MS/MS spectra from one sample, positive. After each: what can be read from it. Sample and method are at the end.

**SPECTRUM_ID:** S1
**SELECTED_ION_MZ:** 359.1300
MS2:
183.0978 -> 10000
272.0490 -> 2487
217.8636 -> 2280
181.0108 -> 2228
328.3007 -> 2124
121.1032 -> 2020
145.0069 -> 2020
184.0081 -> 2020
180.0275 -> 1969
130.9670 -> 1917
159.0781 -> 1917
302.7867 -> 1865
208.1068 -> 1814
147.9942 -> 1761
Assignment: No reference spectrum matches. No confident formula. Losses from the precursor: C6H8O6 to 183.0978. tR 3.6 min. Energy setting: 15.

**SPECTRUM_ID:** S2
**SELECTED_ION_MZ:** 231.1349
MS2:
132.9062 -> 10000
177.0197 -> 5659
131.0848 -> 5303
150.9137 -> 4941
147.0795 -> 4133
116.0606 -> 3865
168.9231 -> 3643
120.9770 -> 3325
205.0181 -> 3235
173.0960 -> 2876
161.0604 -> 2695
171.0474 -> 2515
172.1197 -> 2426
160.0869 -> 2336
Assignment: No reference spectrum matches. No confident formula. tR 3.7 min. Energy setting: 15.

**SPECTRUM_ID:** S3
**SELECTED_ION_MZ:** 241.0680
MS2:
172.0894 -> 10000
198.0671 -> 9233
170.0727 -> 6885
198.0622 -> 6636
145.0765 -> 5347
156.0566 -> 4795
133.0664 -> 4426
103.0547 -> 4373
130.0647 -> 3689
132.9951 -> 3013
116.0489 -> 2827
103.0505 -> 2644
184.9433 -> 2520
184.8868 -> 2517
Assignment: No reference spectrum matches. No confident formula. Losses from the precursor: HNCO to 198.0622. Low-mass fragments fit 103.0547 C8H7+. tR 3.9 min. Energy setting: 15.

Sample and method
Acquired on: Waters SYNAPT G2-S
